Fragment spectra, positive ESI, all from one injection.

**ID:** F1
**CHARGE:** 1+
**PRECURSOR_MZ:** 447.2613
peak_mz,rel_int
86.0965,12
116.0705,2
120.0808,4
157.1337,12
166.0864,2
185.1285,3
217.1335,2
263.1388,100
Ion C23H35N4O5+, likely [M+H]+ of C23H34N4O5; structure open. This scan alone may not settle the call. Confidence 0.80. Elutes at 162 s.
Peak assignments: 263.1388 C14H19N2O3+; 157.1337 C8H17N2O+; 86.0965 C5H12N+

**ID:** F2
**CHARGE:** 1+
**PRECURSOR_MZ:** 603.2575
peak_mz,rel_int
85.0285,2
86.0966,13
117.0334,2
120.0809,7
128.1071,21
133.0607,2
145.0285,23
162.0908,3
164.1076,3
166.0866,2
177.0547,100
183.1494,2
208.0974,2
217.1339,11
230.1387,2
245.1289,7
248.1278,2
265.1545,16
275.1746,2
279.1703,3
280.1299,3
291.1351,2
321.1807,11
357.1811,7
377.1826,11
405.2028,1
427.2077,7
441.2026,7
Low-mass fragments fit 120.0809 C8H10N+, 86.0966 C5H12N+. Elutes at 158 s.

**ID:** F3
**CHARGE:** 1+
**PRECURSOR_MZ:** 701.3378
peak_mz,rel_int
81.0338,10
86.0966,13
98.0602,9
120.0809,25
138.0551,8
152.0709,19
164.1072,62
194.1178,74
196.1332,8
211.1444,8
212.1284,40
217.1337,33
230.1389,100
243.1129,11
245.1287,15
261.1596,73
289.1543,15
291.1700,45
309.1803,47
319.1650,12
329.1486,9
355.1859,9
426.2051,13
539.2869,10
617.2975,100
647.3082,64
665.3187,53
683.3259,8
Ranked ion formulas (unconfirmed): C41H47F2N2O6+ 0.85; C35H49N4O11+ 0.11. If right, neutral C41H46F2N2O6, [M+H]+. If C41H47F2N2O6+: peaks explained: 683.3259 C41H45F2N2O5+, 665.3187 C41H43F2N2O4+, 647.3082 C41H41F2N2O3+, 230.1389 C11H20NO4+, 98.0602 C5H8NO+, 86.0966 C5H12N+. Losses from the precursor: 2 H2O to 665.3187, 3 H2O to 647.3082. Elutes at 158 s.

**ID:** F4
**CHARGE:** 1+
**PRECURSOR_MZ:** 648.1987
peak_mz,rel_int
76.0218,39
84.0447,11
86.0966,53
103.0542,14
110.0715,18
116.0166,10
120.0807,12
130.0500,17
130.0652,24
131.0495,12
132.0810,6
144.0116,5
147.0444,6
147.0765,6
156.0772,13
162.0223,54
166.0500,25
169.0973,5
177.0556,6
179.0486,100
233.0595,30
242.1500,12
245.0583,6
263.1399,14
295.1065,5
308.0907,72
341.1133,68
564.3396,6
Low-mass fragments fit 132.0810 C9H10N+, 130.0652 C9H8N+, 130.0500 C5H8NO3+, 120.0807 C8H10N+, 103.0542 C8H7+, 86.0966 C5H12N+, 84.0447 C4H6NO+. Often a marker: 130.0652 (indole methylene), 86.0966 (leucine or isoleucine immonium); isomers are possible. Elutes at 161 s.

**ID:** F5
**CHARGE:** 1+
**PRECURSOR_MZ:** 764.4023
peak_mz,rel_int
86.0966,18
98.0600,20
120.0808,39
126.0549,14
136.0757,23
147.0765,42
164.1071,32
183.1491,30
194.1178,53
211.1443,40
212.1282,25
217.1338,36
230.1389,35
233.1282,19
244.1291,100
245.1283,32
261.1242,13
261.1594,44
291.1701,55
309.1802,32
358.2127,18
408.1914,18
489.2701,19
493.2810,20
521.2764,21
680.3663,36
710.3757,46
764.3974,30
Low-mass fragments fit 120.0808 C8H10N+, 86.0966 C5H12N+. Often a marker: 120.0808 (phenylalanine immonium), 86.0966 (leucine or isoleucine immonium); isomers are possible. Elutes at 158 s.

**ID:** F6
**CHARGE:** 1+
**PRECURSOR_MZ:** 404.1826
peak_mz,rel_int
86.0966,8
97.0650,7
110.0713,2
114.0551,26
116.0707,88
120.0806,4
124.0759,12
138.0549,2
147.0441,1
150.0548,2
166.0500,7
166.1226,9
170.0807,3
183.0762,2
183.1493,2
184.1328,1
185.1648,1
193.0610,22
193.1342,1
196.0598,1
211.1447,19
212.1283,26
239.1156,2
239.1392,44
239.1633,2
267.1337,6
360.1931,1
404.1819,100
Ranked ion formulas (unconfirmed): C20H26N3O6+ 0.09. Low-mass fragments fit 116.0707 C5H10NO2+, 114.0551 C5H8NO2+, 86.0966 C5H12N+. Elutes at 159 s.

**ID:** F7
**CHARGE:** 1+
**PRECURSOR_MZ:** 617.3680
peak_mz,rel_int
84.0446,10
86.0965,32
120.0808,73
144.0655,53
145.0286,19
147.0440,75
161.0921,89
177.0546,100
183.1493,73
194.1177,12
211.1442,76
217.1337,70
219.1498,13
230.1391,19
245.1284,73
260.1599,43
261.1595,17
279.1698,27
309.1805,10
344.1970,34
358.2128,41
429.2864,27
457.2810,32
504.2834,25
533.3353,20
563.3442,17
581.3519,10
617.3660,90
Low-mass fragments fit 144.0655 C6H10NO3+, 120.0808 C8H10N+, 86.0965 C5H12N+, 84.0446 C4H6NO+. Often a marker: 120.0808 (phenylalanine immonium), 86.0965 (leucine or isoleucine immonium); isomers are possible. Elutes at 167 s.

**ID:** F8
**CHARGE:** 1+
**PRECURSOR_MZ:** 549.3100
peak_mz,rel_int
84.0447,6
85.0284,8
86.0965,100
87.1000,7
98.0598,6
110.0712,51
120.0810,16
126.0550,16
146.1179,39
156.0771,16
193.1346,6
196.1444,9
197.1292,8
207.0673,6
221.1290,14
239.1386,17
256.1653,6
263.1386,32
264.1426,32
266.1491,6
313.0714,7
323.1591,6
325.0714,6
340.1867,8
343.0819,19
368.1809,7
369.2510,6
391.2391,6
Low-mass fragments fit 146.1179 C7H16NO2+, 120.0810 C8H10N+, 86.0965 C5H12N+, 85.0284 C4H5O2+, 84.0447 C4H6NO+. Often a marker: 120.0810 (phenylalanine immonium), 86.0965 (leucine or isoleucine immonium); isomers are possible. Elutes at 164 s.

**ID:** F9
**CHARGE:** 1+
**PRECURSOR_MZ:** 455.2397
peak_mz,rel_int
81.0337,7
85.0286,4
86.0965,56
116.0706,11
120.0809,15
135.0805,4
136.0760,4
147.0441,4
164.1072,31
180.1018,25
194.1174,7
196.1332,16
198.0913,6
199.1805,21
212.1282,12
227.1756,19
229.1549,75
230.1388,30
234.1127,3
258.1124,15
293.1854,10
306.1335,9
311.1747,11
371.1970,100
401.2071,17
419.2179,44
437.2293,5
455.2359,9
Ion C22H35N2O8+, likely [M+H]+ of C22H34N2O8; structure open. Likely class: Carboxylic acids and derivatives. Confidence 0.81. Elutes at 158 s.
Peak assignments: 455.2359 C22H35N2O8+ (precursor); 437.2293 C22H33N2O7+; 419.2179 C22H31N2O6+; 401.2071 C22H29N2O5+; 371.1970 C21H27N2O4+; 311.1747 C19H23N2O2+; 306.1335 C16H20NO5+; 293.1854 C16H25N2O3+; 230.1388 C11H20NO4+; 229.1549 C11H21N2O3+; 227.1756 C12H23N2O2+; 212.1282 C11H18NO3+; 199.1805 C11H23N2O+; 198.0913 C13H12NO+; 196.1332 C11H18NO2+; 194.1174 C11H16NO2+; 180.1018 C10H14NO2+; 164.1072 C10H14NO+; 136.0760 C8H10NO+; 120.0809 C8H10N+; 116.0706 C5H10NO2+; 86.0965 C5H12N+; 81.0337 C5H5O+
Candidates for C22H34N2O8 [M+H]+, with the chance of each: COC(=O)C(Cc1ccccc1)NC(=O)C(CC(C)C)NCC(=O)C(O)C(O)C(O)CO (in silico) 0.11; not listed 0.89

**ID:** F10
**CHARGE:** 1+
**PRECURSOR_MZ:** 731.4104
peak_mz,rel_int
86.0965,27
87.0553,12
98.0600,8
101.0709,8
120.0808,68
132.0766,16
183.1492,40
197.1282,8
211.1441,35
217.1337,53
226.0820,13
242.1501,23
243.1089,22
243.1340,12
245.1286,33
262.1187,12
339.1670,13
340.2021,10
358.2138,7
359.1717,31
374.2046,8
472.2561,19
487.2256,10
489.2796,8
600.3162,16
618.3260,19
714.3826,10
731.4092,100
Ion C35H55N8O9+, likely [M+H]+ of C35H54N8O9; structure open. Likely class: Polypeptides. Confidence 0.85. Elutes at 166 s.
Peak assignments: 731.4092 C35H55N8O9+ (precursor); 714.3826 C35H52N7O9+; 487.2256 C18H31N8O8+; 374.2046 C15H28N5O6+; 358.2138 C20H28N3O3+; 340.2021 C20H26N3O2+; 262.1187 C13H16N3O3+; 245.1286 C14H17N2O2+; 242.1501 C11H20N3O3+; 226.0820 C9H12N3O4+; 217.1337 C13H17N2O+; 211.1441 C11H19N2O2+; 197.1282 C10H17N2O2+; 183.1492 C10H19N2O+; 132.0766 C4H10N3O2+; 120.0808 C8H10N+; 101.0709 C4H9N2O+; 98.0600 C5H8NO+; 87.0553 C3H7N2O+; 86.0965 C5H12N+
Candidates for C35H54N8O9 [M+H]+, with the chance of each: CC(C)CC(N)C(=O)N1CCCC1C(=O)NC(Cc1ccccc1)C(=O)NC(CC(N)=O)C(=O)NC(CCC(N)=O)C(=O)NC(CC(C)C)C(=O)O 0.16; not listed 0.84

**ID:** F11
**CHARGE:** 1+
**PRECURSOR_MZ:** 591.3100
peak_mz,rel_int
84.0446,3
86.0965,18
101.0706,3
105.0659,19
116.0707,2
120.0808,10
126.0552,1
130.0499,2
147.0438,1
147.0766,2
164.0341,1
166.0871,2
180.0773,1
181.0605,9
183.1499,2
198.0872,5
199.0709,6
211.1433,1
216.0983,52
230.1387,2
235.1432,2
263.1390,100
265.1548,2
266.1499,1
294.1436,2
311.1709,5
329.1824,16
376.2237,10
Best ion formula, uncertain: C28H43N6O8+. This scan alone may not settle the call. Confidence 0.57. Elutes at 159 s.
Peak assignments: 376.2237 C20H30N3O4+; 329.1824 C14H25N4O5+; 263.1390 C14H19N2O3+; 216.0983 C8H14N3O4+; 199.0709 C8H11N2O4+; 198.0872 C8H12N3O3+; 181.0605 C8H9N2O3+; 120.0808 C8H10N+; 105.0659 C3H9N2O2+; 86.0965 C5H12N+

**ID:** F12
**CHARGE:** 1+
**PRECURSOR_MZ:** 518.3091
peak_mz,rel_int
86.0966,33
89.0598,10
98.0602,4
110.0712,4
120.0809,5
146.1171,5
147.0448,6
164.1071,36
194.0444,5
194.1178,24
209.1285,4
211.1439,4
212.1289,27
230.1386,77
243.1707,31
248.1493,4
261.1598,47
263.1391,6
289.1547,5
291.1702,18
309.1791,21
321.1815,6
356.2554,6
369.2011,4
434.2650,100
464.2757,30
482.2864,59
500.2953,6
Losses from the precursor: 2 H2O to 482.2864, 3 H2O to 464.2757. Low-mass fragments fit 120.0809 C8H10N+, 89.0598 C4H9O2+, 86.0966 C5H12N+. Often a marker: 86.0966 (leucine or isoleucine immonium); isomers are possible. Elutes at 163 s.

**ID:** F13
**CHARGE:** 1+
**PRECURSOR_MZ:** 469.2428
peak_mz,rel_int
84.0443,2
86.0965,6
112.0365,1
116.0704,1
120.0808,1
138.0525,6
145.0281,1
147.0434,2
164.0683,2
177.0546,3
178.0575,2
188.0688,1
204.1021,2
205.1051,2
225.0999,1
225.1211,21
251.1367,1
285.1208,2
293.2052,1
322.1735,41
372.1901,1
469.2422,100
Ion C23H34N4NaO5+, likely [M+Na]+ of C23H34N4O5; structure open. Confidence 0.82. Elutes at 162 s.
Peak assignments: 469.2422 C23H34N4NaO5+ (precursor); 322.1735 C14H25N3NaO4+; 225.1211 C9H18N2NaO3+; 205.1051 C8H14N4NaO+; 204.1021 C12H14NO2+; 178.0575 C6H9N3NaO2+; 177.0546 C10H9O3+; 138.0525 C5H9NNaO2+; 86.0965 C5H12N+; 84.0443 C4H6NO+

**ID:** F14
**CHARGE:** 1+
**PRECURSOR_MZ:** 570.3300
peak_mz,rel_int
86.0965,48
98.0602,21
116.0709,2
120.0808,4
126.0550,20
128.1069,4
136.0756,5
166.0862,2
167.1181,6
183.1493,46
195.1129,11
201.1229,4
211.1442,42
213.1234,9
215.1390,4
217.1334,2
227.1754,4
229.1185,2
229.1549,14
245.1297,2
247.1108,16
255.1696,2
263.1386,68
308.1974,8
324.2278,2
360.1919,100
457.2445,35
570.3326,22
Ion C30H44N5O6+, likely [M+H]+ of C30H43N5O6; structure open. Likely class: Polypeptides. Confidence 0.89. Elutes at 167 s.
Peak assignments: 570.3326 C30H44N5O6+ (precursor); 457.2445 C24H33N4O5+; 360.1919 C19H26N3O4+; 308.1974 C16H26N3O3+; 263.1386 C14H19N2O3+; 247.1108 C18H15O+; 229.1549 C11H21N2O3+; 227.1754 C12H23N2O2+; 213.1234 C10H17N2O3+; 211.1442 C11H19N2O2+; 195.1129 C10H15N2O2+; 183.1493 C10H19N2O+; 167.1181 C9H15N2O+; 136.0756 C8H10NO+; 128.1069 C7H14NO+; 126.0550 C6H8NO2+; 120.0808 C8H10N+; 98.0602 C5H8NO+; 86.0965 C5H12N+
Candidates for C30H43N5O6 [M+H]+, with the chance of each: CC(C)CC(N)C(=O)N1CCCC1C(=O)N1CCCC1C(=O)N1CCCC1C(=O)NC(Cc1ccccc1)C(=O)O 0.30; CCC(C)C(N)C(=O)N1CCCC1C(=O)N1CCCC1C(=O)N1CCCC1C(=O)NC(Cc1ccccc1)C(=O)O (in silico) 0.07; not listed 0.63

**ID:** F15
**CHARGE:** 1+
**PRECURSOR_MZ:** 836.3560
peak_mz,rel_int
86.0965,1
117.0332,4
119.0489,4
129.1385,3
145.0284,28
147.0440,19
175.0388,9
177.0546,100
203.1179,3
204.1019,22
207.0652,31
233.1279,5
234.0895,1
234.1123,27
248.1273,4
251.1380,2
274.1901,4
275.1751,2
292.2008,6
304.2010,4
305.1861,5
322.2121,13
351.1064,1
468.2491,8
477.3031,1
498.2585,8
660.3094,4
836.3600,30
Ion C43H54N3O14+, likely [M+H]+ of C43H53N3O14; structure open. This scan alone may not settle the call. Confidence 0.75. Elutes at 163 s.
Peak assignments: 836.3600 C43H54N3O14+ (precursor); 498.2585 C27H36N3O6+; 468.2491 C26H34N3O5+; 322.2121 C17H28N3O3+; 305.1861 C17H25N2O3+; 304.2010 C17H26N3O2+; 292.2008 C16H26N3O2+; 234.1123 C13H16NO3+; 233.1279 C13H17N2O2+; 207.0652 C11H11O4+; 204.1019 C12H14NO2+; 177.0546 C10H9O3+; 175.0388 C10H7O3+; 147.0440 C9H7O2+; 145.0284 C9H5O2+

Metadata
Sample origin: Zea mays
MS platform: Q-Exactive
Preparation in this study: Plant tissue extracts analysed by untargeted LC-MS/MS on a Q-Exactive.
Material: seed
Treatment: uninoculated control
Time: time point T2
Project: Corn Time Laps II
Tags: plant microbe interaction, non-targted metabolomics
